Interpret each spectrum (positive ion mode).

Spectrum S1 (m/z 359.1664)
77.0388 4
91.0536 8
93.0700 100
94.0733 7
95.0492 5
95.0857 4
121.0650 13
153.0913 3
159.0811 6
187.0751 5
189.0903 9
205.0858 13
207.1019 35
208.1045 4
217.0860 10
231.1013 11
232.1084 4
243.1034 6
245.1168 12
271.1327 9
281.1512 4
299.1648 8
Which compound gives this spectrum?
Reads as calcium adduct ion (CaC17H32O3Cl+). Confidence 0.51. It comes off at 881 s.

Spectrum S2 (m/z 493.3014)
67.0548 11 C5H7+
109.1007 59 C8H13+
110.1061 7
127.1113 8 C8H15O+
203.0676 24
207.0644 13
219.0645 7
221.0818 84
222.0840 15
247.0964 7
257.1215 6
275.1275 9 C14H20NaO4+
287.1998 6
313.1816 52
314.1837 11
331.1909 100
332.1944 18
349.1993 13
417.2617 20
418.2636 8
457.3002 14
475.3037 9
What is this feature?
Tentative composition C23H42N4NaO6+. This spectrum alone may not be enough to confirm it. Confidence 0.55. It comes off at 1127 s.

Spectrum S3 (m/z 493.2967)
109.1013 9 C8H13+
127.1119 26 C8H15O+
145.1219 6 C8H17O2+
203.0703 18 C12H11O3+
207.0660 12
219.0663 4
221.0812 83
222.0855 12
235.0936 5
247.0950 9
257.1197 4
275.1291 6 C8H20N4NaO5+
287.1987 6
313.1806 46
314.1821 11
331.1893 100
332.1943 19
349.1995 8
417.2678 5
457.2942 18
458.3045 6
475.3040 5
What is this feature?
Tentative composition C23H42N4NaO6+. This spectrum alone may not be enough to confirm it. Confidence 0.60. It comes off at 1131 s.

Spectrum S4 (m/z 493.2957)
109.1005 9
127.1112 28 C8H15O+
145.1220 6 C8H17O2+
181.0489 4
203.0689 22
207.0648 13
219.0655 5
221.0805 90
222.0863 13
243.1030 5 C15H15O3+
247.0941 6
257.1176 6 C16H17O3+
275.1326 7
287.2007 8
313.1791 65
314.1844 14
331.1898 100
332.1961 24
349.2006 11
457.2943 16
458.2983 5
475.3033 9
Best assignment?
Tentative composition C23H42N4NaO6+. This spectrum alone may not be enough to confirm it. Confidence 0.58. It comes off at 1132 s.

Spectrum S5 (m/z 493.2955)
109.0998 8
127.1116 24 C8H15O+
145.1207 5
203.0703 20 C12H11O3+
207.0664 13
219.0650 7
221.0807 90
222.0853 10
233.0780 4
247.0940 5
257.1202 6 C8H18N4NaO4+
275.1273 8 C14H20NaO4+
287.2030 6
313.1794 60
314.1853 11
331.1894 100
332.1930 21
349.1986 11
457.2938 19
458.2995 5
475.3016 9
476.3106 4
What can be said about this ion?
Tentative composition C23H42N4NaO6+. This spectrum alone may not be enough to confirm it. Confidence 0.55. It comes off at 1133 s.

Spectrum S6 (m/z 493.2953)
109.1009 7 C8H13+
127.1115 29 C8H15O+
145.1237 5 C8H17O2+
181.0520 5
203.0709 19 C12H11O3+
207.0646 13
219.0663 6
221.0813 86
222.0851 12
235.0982 4
247.0958 8
257.1197 6
275.1264 6
287.2035 7
313.1805 56
314.1832 10
331.1906 100
332.1954 22
349.2047 13
457.2946 16
458.3015 5
475.3023 8
Best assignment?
Tentative composition C23H42N4NaO6+. This spectrum alone may not be enough to confirm it. Confidence 0.53. It comes off at 1134 s.

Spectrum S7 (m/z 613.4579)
81.0664 27
95.0821 32
109.1036 37
121.1073 27
123.1121 37
133.0956 22 C5H13N2O2+
135.1187 23
139.1073 22
149.1368 39
161.1326 26 C12H17+
259.2026 82
261.2203 42 C18H29O+
263.2284 23
333.2322 26 C23H29N2+
335.2617 100
336.2733 40 C17H38NO5+
337.2757 33
338.2807 43
415.2702 24
521.4779 22
595.4840 63
596.5145 22
What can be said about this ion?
Tentative composition C37H61N2O5+. Confidence 0.55. It comes off at 1409 s.

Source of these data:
Source: Eremophila papillata
MS platform: micrOTOF-Q II
Setting: eremean
Phylogenetic clade: h14
Material: leaf extract
Study: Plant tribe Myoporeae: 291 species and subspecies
